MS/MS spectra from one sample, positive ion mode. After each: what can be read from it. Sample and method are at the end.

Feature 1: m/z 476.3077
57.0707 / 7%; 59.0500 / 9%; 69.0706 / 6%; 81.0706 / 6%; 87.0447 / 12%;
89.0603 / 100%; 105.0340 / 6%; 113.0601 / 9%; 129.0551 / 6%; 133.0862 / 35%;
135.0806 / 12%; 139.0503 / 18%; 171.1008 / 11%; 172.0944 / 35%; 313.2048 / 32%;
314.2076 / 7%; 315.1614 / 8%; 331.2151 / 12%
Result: Small ions: 139.0503 C6H7N2O2+, 135.0806 C9H11O+, 133.0862 C6H13O3+, 129.0551 C6H9O3+, 113.0601 C6H9O2+, 89.0603 C4H9O2+, 87.0447 C4H7O2+, 81.0706 C6H9+, 69.0706 C5H9+, 59.0500 C3H7O+, 57.0707 C4H9+. Commonly read as 133.0862 (polyethylene glycol unit), 89.0603 (polyethylene glycol unit), though other structures fit. No confident formula. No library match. Observed at 21.0 min.

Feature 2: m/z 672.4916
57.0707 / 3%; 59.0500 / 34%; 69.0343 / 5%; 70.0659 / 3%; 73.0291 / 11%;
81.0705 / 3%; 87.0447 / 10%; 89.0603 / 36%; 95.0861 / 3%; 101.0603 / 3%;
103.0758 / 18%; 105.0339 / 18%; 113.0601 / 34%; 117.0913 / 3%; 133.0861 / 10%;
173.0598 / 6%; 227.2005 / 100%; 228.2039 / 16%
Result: Small ions: 133.0861 C6H13O3+, 113.0601 C6H9O2+, 103.0758 C5H11O2+, 89.0603 C4H9O2+, 87.0447 C4H7O2+, 73.0291 C3H5O2+, 59.0500 C3H7O+. Commonly read as 89.0603 (polyethylene glycol unit), though other structures fit. No confident formula. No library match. Observed at 21.1 min.

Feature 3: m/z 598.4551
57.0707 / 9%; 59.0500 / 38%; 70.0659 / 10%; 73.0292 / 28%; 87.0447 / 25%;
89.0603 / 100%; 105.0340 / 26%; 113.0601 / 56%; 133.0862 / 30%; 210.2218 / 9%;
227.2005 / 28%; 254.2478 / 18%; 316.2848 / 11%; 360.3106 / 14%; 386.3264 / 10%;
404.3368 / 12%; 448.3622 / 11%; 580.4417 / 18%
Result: Small ions: 133.0862 C6H13O3+, 113.0601 C6H9O2+, 89.0603 C4H9O2+, 87.0447 C4H7O2+, 73.0292 C3H5O2+, 70.0659 C4H8N+, 59.0500 C3H7O+, 57.0707 C4H9+. Commonly read as 133.0862 (polyethylene glycol unit), 89.0603 (polyethylene glycol unit), though other structures fit. No confident formula. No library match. Observed at 21.1 min.

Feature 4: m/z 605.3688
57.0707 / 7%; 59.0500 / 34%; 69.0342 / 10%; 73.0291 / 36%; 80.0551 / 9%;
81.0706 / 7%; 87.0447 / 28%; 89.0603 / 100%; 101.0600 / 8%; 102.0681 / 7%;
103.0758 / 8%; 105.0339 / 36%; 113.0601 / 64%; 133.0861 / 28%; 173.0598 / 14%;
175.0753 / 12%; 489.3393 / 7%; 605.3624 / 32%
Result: Small ions: 113.0601 C6H9O2+, 103.0758 C5H11O2+, 101.0600 C5H9O2+, 89.0603 C4H9O2+, 87.0447 C4H7O2+, 81.0706 C6H9+, 73.0291 C3H5O2+, 69.0342 C4H5O+, 59.0500 C3H7O+. Commonly read as 89.0603 (polyethylene glycol unit), though other structures fit. No confident formula. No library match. Observed at 21.0 min.

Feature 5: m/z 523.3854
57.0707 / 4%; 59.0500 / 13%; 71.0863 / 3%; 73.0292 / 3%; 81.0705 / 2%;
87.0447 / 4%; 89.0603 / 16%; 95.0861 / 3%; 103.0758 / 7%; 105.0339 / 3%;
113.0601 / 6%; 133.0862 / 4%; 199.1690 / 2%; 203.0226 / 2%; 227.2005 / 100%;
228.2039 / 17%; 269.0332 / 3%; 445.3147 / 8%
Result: Small ions: 113.0601 C6H9O2+, 103.0758 C5H11O2+, 89.0603 C4H9O2+, 59.0500 C3H7O+. Commonly read as 89.0603 (polyethylene glycol unit), though other structures fit. No confident formula. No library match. Observed at 21.0 min.

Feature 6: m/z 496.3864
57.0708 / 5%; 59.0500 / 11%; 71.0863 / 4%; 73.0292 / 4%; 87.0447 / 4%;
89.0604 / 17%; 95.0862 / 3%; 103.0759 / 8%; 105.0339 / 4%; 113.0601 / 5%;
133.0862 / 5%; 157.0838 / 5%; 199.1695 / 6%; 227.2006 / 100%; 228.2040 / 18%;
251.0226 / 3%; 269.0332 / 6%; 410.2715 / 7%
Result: Small ions: 113.0601 C6H9O2+, 103.0759 C5H11O2+, 89.0604 C4H9O2+, 59.0500 C3H7O+. Commonly read as 89.0604 (polyethylene glycol unit), though other structures fit. No confident formula. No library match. Observed at 21.1 min.

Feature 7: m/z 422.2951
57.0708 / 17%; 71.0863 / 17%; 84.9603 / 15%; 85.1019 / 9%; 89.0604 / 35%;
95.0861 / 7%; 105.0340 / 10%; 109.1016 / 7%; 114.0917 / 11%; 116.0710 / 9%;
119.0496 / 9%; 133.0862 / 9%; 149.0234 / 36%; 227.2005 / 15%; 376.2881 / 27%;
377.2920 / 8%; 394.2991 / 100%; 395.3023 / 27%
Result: Small ions: 133.0862 C6H13O3+, 116.0710 C5H10NO2+, 114.0917 C6H12NO+, 109.1016 C8H13+, 95.0861 C7H11+, 89.0604 C4H9O2+, 85.1019 C6H13+, 71.0863 C5H11+. Commonly read as 89.0604 (polyethylene glycol unit), though other structures fit. No confident formula. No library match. Observed at 21.0 min.

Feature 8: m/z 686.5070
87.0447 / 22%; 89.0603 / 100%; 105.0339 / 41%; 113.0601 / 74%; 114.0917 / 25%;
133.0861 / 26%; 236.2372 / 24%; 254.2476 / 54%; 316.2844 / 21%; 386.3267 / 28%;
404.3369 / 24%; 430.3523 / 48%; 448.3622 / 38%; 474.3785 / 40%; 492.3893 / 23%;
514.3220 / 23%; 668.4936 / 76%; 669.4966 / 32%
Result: Small ions: 133.0861 C6H13O3+, 114.0917 C6H12NO+, 113.0601 C6H9O2+, 89.0603 C4H9O2+, 87.0447 C4H7O2+. Commonly read as 133.0861 (polyethylene glycol unit), 89.0603 (polyethylene glycol unit), though other structures fit. No confident formula. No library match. Observed at 21.1 min.

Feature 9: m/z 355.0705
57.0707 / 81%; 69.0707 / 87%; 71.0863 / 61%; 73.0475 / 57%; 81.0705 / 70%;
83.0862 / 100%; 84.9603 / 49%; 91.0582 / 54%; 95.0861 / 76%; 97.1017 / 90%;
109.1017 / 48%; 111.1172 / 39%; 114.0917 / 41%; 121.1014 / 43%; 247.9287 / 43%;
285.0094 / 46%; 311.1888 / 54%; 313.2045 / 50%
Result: Small ions: 121.1014 C9H13+, 114.0917 C6H12NO+, 111.1172 C8H15+, 109.1017 C8H13+, 97.1017 C7H13+, 95.0861 C7H11+, 83.0862 C6H11+, 81.0705 C6H9+, 71.0863 C5H11+, 69.0707 C5H9+, 57.0707 C4H9+. No confident formula. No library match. Observed at 21.1 min.

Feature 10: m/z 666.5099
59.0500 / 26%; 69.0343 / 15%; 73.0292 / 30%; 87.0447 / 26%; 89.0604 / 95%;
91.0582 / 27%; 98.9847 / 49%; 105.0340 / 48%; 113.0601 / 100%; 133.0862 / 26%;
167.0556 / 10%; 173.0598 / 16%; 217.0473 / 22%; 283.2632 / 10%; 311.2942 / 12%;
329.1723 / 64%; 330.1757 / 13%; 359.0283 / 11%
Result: Small ions: 133.0862 C6H13O3+, 113.0601 C6H9O2+, 89.0604 C4H9O2+, 87.0447 C4H7O2+, 73.0292 C3H5O2+, 69.0343 C4H5O+, 59.0500 C3H7O+. Commonly read as 133.0862 (polyethylene glycol unit), 89.0604 (polyethylene glycol unit), though other structures fit. No confident formula. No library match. Observed at 21.1 min.

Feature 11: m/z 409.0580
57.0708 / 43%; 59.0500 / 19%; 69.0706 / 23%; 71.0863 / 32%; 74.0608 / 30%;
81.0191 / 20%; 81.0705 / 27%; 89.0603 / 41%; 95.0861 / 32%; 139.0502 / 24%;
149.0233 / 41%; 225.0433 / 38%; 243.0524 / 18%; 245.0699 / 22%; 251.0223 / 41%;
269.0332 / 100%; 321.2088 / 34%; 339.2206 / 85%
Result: Small ions: 139.0502 C6H7N2O2+, 95.0861 C7H11+, 89.0603 C4H9O2+, 81.0705 C6H9+, 74.0608 C3H8NO+, 71.0863 C5H11+, 69.0706 C5H9+. Commonly read as 89.0603 (polyethylene glycol unit), though other structures fit. No confident formula. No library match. Observed at 21.1 min.

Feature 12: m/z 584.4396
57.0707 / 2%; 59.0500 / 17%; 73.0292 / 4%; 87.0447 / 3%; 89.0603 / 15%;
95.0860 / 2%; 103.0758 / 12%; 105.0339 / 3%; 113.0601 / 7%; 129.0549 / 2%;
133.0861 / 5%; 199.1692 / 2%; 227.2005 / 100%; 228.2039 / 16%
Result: Small ions: 113.0601 C6H9O2+, 103.0758 C5H11O2+, 89.0603 C4H9O2+, 59.0500 C3H7O+. No confident formula. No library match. Observed at 21.1 min.

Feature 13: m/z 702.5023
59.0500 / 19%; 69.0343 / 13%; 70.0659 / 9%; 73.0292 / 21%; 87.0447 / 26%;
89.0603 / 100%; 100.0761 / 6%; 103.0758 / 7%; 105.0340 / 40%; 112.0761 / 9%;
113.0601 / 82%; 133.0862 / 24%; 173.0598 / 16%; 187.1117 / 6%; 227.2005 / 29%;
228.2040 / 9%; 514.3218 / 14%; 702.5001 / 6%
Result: Small ions: 133.0862 C6H13O3+, 113.0601 C6H9O2+, 112.0761 C6H10NO+, 103.0758 C5H11O2+, 100.0761 C5H10NO+, 89.0603 C4H9O2+, 87.0447 C4H7O2+, 73.0292 C3H5O2+, 70.0659 C4H8N+, 69.0343 C4H5O+, 59.0500 C3H7O+. Commonly read as 133.0862 (polyethylene glycol unit), 89.0603 (polyethylene glycol unit), though other structures fit. No confident formula. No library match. Observed at 21.0 min.

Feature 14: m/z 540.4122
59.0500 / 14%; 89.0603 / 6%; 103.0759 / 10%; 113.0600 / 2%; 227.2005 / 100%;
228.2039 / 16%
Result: Small ions: 103.0759 C5H11O2+, 89.0603 C4H9O2+, 59.0500 C3H7O+. No confident formula. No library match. Observed at 21.0 min.

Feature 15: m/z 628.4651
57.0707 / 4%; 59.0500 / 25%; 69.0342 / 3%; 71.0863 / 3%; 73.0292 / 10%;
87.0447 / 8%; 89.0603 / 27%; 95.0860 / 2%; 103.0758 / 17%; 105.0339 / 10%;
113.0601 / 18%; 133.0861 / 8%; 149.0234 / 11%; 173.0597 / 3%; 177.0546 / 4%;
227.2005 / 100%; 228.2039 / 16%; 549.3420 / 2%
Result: Small ions: 133.0861 C6H13O3+, 113.0601 C6H9O2+, 103.0758 C5H11O2+, 89.0603 C4H9O2+, 87.0447 C4H7O2+, 73.0292 C3H5O2+, 59.0500 C3H7O+. Commonly read as 89.0603 (polyethylene glycol unit), though other structures fit. No confident formula. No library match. Observed at 21.1 min.

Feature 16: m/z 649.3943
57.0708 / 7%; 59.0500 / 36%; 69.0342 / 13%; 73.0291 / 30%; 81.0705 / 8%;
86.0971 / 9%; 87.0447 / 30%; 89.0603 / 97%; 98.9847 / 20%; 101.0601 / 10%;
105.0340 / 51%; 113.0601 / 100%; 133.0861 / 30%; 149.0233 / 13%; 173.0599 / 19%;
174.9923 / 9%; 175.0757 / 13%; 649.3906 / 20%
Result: Small ions: 133.0861 C6H13O3+, 113.0601 C6H9O2+, 101.0601 C5H9O2+, 89.0603 C4H9O2+, 87.0447 C4H7O2+, 86.0971 C5H12N+, 81.0705 C6H9+, 73.0291 C3H5O2+, 69.0342 C4H5O+, 59.0500 C3H7O+. Commonly read as 133.0861 (polyethylene glycol unit), 89.0603 (polyethylene glycol unit), though other structures fit. No confident formula. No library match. Observed at 21.0 min.

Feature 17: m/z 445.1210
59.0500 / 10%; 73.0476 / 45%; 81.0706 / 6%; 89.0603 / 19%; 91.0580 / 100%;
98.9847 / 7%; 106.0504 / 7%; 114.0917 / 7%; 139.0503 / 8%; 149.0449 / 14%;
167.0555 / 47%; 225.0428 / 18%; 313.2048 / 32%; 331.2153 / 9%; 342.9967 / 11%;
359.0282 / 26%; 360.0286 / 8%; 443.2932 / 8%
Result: Likely siloxane background ion. This scan alone may not settle the call. Confidence 0.93. Observed at 21.0 min.

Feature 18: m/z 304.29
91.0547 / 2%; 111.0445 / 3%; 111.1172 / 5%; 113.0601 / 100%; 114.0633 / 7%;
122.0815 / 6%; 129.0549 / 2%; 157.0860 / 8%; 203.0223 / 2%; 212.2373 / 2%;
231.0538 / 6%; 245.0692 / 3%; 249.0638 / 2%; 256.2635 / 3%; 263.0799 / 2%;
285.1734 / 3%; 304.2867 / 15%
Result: No confident formula. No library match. Observed at 21.0 min.

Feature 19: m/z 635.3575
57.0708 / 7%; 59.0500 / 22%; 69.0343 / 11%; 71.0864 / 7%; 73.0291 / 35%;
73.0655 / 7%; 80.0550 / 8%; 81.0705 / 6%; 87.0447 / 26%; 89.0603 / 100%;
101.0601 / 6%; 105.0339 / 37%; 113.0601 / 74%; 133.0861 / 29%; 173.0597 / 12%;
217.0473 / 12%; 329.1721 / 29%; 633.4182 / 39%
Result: Small ions: 133.0861 C6H13O3+, 113.0601 C6H9O2+, 101.0601 C5H9O2+, 89.0603 C4H9O2+, 87.0447 C4H7O2+, 81.0705 C6H9+, 73.0655 C4H9O+, 73.0291 C3H5O2+, 71.0864 C5H11+, 69.0343 C4H5O+, 59.0500 C3H7O+. Commonly read as 133.0861 (polyethylene glycol unit), 89.0603 (polyethylene glycol unit), though other structures fit. No confident formula. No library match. Observed at 21.1 min.

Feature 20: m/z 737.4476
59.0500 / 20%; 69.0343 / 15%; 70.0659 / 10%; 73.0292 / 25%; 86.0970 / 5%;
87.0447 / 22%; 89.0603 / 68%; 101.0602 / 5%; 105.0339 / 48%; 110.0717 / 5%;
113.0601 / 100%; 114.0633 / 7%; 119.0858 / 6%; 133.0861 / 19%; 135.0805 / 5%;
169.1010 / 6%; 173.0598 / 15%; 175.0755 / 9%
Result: Small ions: 133.0861 C6H13O3+, 119.0858 C9H11+, 113.0601 C6H9O2+, 101.0602 C5H9O2+, 89.0603 C4H9O2+, 87.0447 C4H7O2+, 86.0970 C5H12N+, 73.0292 C3H5O2+, 70.0659 C4H8N+, 69.0343 C4H5O+, 59.0500 C3H7O+. Commonly read as 133.0861 (polyethylene glycol unit), 89.0603 (polyethylene glycol unit), though other structures fit. No confident formula. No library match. Observed at 21.1 min.

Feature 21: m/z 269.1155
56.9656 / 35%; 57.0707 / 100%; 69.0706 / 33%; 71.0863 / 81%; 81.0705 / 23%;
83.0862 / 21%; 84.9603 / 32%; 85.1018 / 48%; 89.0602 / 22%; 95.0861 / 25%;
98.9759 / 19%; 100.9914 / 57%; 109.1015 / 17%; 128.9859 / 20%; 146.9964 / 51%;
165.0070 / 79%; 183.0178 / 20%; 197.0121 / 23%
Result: Small ions: 109.1015 C8H13+, 95.0861 C7H11+, 89.0602 C4H9O2+, 85.1018 C6H13+, 83.0862 C6H11+, 81.0705 C6H9+, 71.0863 C5H11+, 69.0706 C5H9+, 57.0707 C4H9+. Commonly read as 89.0602 (polyethylene glycol unit), though other structures fit. No confident formula. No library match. Observed at 21.0 min.

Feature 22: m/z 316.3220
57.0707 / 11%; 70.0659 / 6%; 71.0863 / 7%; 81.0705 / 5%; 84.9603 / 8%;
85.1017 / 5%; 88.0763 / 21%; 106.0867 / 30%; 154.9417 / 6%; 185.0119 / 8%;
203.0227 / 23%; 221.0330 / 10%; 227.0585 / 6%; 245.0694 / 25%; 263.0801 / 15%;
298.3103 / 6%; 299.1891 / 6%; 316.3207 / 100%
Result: Small ions: 106.0867 C4H12NO2+, 88.0763 C4H10NO+, 85.1017 C6H13+, 81.0705 C6H9+, 71.0863 C5H11+, 70.0659 C4H8N+. Commonly read as 70.0659 (proline immonium), though other structures fit. No confident formula. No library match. Observed at 21.1 min.

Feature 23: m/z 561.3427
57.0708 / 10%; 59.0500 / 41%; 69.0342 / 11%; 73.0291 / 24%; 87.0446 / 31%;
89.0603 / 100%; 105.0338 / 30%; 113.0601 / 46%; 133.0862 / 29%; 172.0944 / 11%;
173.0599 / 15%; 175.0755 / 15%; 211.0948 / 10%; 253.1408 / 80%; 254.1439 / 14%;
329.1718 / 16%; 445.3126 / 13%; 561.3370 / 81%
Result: Small ions: 133.0862 C6H13O3+, 113.0601 C6H9O2+, 89.0603 C4H9O2+, 87.0446 C4H7O2+, 73.0291 C3H5O2+, 69.0342 C4H5O+, 59.0500 C3H7O+. Commonly read as 133.0862 (polyethylene glycol unit), 89.0603 (polyethylene glycol unit), though other structures fit. No confident formula. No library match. Observed at 21.0 min.

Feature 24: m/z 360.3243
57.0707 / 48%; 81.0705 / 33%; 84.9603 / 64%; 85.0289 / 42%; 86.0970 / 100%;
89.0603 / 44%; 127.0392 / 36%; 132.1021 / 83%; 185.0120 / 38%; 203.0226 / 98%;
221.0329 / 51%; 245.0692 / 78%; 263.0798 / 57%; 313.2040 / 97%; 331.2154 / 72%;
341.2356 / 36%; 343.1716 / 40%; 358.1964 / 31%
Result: Small ions: 132.1021 C6H14NO2+, 127.0392 C6H7O3+, 89.0603 C4H9O2+, 86.0970 C5H12N+, 85.0289 C4H5O2+, 81.0705 C6H9+, 57.0707 C4H9+. Commonly read as 89.0603 (polyethylene glycol unit), 86.0970 (leucine or isoleucine immonium), though other structures fit. No confident formula. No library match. Observed at 21.0 min.

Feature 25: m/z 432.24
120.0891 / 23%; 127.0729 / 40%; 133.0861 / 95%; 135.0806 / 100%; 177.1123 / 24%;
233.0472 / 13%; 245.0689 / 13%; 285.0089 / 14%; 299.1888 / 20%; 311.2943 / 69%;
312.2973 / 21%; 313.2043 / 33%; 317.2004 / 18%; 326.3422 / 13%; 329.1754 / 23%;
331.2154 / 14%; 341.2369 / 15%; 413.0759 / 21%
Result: Small ions: 133.0861 C6H13O3+. Commonly read as 133.0861 (polyethylene glycol unit), though other structures fit. No confident formula. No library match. Observed at 21.0 min.

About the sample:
Source: Theonella swinhoei
Acquired on: Q Exactive
Preparation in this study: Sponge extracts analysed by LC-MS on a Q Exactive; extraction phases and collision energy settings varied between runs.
Title: Theonella swinhoei (white chemotype)
